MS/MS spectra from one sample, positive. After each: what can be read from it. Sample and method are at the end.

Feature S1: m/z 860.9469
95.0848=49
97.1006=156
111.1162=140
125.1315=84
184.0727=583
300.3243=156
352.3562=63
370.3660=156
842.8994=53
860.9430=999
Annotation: Fragments with one fitting formula: 125.1315 C9H17+, 111.1162 C8H15+, 97.1006 C7H13+, 95.0848 C7H11+. Retention 74.7 min.

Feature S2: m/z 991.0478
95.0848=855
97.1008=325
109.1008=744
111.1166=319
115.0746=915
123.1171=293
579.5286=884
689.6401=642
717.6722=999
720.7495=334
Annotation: Fragments with one fitting formula: 123.1171 C9H15+, 111.1166 C8H15+, 109.1008 C8H13+, 97.1008 C7H13+, 95.0848 C7H11+. Retention 74.8 min.

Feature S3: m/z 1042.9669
631.6248=33
659.6716=50
687.6974=999 C47H91O2+
688.3804=22
715.7408=715
743.7822=63
1025.3821=24
1026.0598=223
Annotation: Likely formula C67H124O6 ([M+NH4]+, ion C67H128NO6+). Likely class: Glycerolipids. Retention 74.9 min.

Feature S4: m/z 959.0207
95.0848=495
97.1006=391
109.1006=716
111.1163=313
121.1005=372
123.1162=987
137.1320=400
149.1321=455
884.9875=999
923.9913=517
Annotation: Fragments with one fitting formula: 149.1321 C11H17+, 137.1320 C10H17+, 123.1162 C9H15+, 121.1005 C9H13+, 111.1163 C8H15+, 109.1006 C8H13+, 97.1006 C7H13+, 95.0848 C7H11+. Retention 74.9 min.

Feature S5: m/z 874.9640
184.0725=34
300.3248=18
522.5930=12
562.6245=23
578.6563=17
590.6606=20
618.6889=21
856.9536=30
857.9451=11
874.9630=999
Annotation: Mass differences fit H2O to 856.9536. Retention 75.0 min.

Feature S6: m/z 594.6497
282.3145=229 C19H40N+
286.3094=32
520.5795=180 C36H74N+
538.5898=999 C36H76NO+
Annotation: Tentative composition C40H84NO+. Retention 75.1 min.
Possible structures for C40H83NO [M+H]+ (probability): CCCCCCCCCCCCCCCCCC[N+]([O-])(CCCCCCCCCCCCCCCCCC)C(C)(C)C (in silico): 5%; N-butyl-N-octadecyloctadecan-1-amine oxide, CCCCCCCCCCCCCCCCCC[N+]([O-])(CCCC)CCCCCCCCCCCCCCCCCC: 5%; other: 90%

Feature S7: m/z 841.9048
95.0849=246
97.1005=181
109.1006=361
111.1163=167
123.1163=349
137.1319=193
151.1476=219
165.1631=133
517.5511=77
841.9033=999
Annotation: Fragments with one fitting formula: 165.1631 C12H21+, 151.1476 C11H19+, 137.1319 C10H17+, 123.1163 C9H15+, 111.1163 C8H15+, 109.1006 C8H13+, 97.1005 C7H13+, 95.0849 C7H11+. Retention 75.1 min.

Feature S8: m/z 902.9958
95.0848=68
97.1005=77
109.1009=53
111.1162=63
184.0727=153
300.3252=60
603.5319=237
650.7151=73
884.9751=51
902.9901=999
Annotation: Fragments with one fitting formula: 111.1162 C8H15+, 109.1009 C8H13+, 97.1005 C7H13+, 95.0848 C7H11+. Retention 75.2 min.

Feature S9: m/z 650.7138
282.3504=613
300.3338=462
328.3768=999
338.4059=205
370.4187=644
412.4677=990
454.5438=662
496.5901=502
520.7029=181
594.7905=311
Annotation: Composition C44H92NO+; not identified further. A better scan would help confirm this. Retention 75.2 min.

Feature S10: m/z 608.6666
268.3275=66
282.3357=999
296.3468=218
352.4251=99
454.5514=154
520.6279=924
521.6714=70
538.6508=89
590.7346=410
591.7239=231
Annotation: Composition C41H86NO+; not identified further. A better scan would help confirm this. Retention 75.4 min.

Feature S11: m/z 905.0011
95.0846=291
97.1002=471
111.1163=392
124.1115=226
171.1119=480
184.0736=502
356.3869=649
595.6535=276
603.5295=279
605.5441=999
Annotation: Fragments with one fitting formula: 124.1115 C8H14N+, 111.1163 C8H15+, 97.1002 C7H13+, 95.0846 C7H11+. Retention 75.4 min.

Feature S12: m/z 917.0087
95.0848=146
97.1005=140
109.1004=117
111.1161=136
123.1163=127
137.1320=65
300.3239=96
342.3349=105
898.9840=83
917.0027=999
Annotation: Fragments with one fitting formula: 137.1320 C10H17+, 123.1163 C9H15+, 111.1161 C8H15+, 109.1004 C8H13+, 97.1005 C7H13+, 95.0848 C7H11+. Retention 75.6 min.

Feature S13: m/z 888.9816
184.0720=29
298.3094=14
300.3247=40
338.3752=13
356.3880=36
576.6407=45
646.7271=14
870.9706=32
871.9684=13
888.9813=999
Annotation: Mass differences fit H2O to 870.9706. Retention 75.7 min.

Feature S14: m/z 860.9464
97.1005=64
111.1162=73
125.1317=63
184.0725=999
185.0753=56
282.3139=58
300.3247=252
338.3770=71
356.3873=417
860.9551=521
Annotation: Fragments with one fitting formula: 125.1317 C9H17+, 111.1162 C8H15+, 97.1005 C7H13+. Retention 75.7 min.

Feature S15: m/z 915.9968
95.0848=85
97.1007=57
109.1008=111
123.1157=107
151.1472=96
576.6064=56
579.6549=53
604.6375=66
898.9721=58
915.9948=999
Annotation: Mass differences fit NH3 to 898.9721. Fragments with one fitting formula: 151.1472 C11H19+, 123.1157 C9H15+, 109.1008 C8H13+, 97.1007 C7H13+, 95.0848 C7H11+. Retention 75.8 min.

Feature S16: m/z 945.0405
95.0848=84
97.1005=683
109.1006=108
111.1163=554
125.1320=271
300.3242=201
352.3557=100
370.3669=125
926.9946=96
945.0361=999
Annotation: Fragments with one fitting formula: 125.1320 C9H17+, 111.1163 C8H15+, 109.1006 C8H13+, 97.1005 C7H13+, 95.0848 C7H11+. Retention 75.9 min.

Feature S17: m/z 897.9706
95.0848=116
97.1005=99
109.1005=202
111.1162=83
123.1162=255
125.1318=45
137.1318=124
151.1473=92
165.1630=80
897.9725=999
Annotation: Fragments with one fitting formula: 165.1630 C12H21+, 151.1473 C11H19+, 137.1318 C10H17+, 125.1318 C9H17+, 123.1162 C9H15+, 111.1162 C8H15+, 109.1005 C8H13+, 97.1005 C7H13+, 95.0848 C7H11+. Retention 75.9 min.

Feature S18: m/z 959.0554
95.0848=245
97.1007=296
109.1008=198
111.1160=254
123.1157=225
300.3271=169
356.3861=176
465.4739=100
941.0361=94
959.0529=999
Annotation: Fragments with one fitting formula: 123.1157 C9H15+, 111.1160 C8H15+, 109.1008 C8H13+, 97.1007 C7H13+, 95.0848 C7H11+. Retention 76.3 min.

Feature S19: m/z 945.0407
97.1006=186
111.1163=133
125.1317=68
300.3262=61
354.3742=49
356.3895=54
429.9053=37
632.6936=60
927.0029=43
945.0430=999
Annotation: Fragments with one fitting formula: 125.1317 C9H17+, 111.1163 C8H15+, 97.1006 C7H13+. Retention 76.8 min.

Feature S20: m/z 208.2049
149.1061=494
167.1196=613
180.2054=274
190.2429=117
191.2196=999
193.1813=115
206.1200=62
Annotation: Likely formula C14H25N ([M+H]+, ion C14H26N+). Some main peaks are unassigned, so the spectrum may be mixed. Retention 77.5 min.

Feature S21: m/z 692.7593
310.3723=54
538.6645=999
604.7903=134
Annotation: Reads as inorganic or metal-containing ion. Retention 77.7 min.

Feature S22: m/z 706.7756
184.0726=156
282.3143=946 C19H40N+
310.3450=64 C21H44N+
324.3610=60 C22H46N+
338.3764=999 C23H48N+
538.5897=119 C36H76NO+
548.6098=411 C38H78N+
576.6412=978 C40H82N+
578.6569=270 C40H84N+
594.6514=284 C40H84NO+
Annotation: Tentative composition C48H100NO+. Retention 77.8 min.

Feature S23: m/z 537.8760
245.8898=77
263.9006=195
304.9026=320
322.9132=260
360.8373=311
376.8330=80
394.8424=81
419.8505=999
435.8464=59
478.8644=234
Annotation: Reads as inorganic or metal-containing ion. Retention 78.8 min.

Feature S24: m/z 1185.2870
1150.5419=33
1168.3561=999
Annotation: Tentative composition C54H57O30+. Some main peaks are unassigned, so the spectrum may be mixed. Retention 79.3 min.

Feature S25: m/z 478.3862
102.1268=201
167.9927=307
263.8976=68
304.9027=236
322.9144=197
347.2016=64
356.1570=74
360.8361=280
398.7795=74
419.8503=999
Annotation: Tentative composition C29H52NO4+. A better scan would help confirm this. Some main peaks are unassigned, so the spectrum may be mixed. Retention 79.7 min.

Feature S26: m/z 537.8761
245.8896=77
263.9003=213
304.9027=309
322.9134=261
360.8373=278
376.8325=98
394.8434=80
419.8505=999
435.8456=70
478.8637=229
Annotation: Reads as inorganic or metal-containing ion. Retention 79.9 min.

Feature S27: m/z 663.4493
439.2006=51 C26H32O4P+
495.2635=689 C30H40O4P+
551.3257=999 C34H48O4P+
607.3877=563 C38H56O4P+
663.4511=118 C42H64O4P+ (precursor)
Annotation: [M+H]+ of C42H63O4P; probably Tris(2,4-di-tert-butylphenyl)phosphate, CC(C)(C)c1ccc(OP(=O)(Oc2ccc(C(C)(C)C)cc2C(C)(C)C)Oc2ccc(C(C)(C)C)cc2C(C)(C)C)c(C(C)(C)C)c1 or a near isomer. Likely class: Organic phosphoric acids and derivatives. Retention 80.6 min.
Possible structures for C42H63O4P [M+H]+ (probability): Tris(2,4-di-tert-butylphenyl)phosphate, CC(C)(C)c1ccc(OP(=O)(Oc2ccc(C(C)(C)C)cc2C(C)(C)C)Oc2ccc(C(C)(C)C)cc2C(C)(C)C)c(C(C)(C)C)c1: 43%; tris(3,5-ditert-butylphenyl) phosphate, CC(C)(C)c1cc(OP(=O)(Oc2cc(C(C)(C)C)cc(C(C)(C)C)c2)Oc2cc(C(C)(C)C)cc(C(C)(C)C)c2)cc(C(C)(C)C)c1: 4%; other: 53%

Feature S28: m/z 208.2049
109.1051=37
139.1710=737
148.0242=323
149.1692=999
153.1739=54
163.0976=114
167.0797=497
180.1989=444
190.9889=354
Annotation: Tentative composition C14H26N+. Some main peaks are unassigned, so the spectrum may be mixed. Retention 80.7 min.

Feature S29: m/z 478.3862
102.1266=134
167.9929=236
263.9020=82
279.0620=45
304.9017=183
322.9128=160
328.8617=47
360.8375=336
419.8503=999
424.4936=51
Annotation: Tentative composition C29H52NO4+. A better scan would help confirm this. Some main peaks are unassigned, so the spectrum may be mixed. Retention 80.8 min.

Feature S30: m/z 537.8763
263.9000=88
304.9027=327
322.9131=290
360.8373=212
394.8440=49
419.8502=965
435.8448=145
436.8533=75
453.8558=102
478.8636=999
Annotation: Reads as inorganic or metal-containing ion. Retention 81.0 min.

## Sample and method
Sample origin: Homo sapiens
Mass spectrometer: LTQ Orbitrap Velos
Material: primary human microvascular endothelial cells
Time: 36 h
Extract: MPLEx chloroform phase (lipids)
Treatment: icMERS-CoV infection
Method: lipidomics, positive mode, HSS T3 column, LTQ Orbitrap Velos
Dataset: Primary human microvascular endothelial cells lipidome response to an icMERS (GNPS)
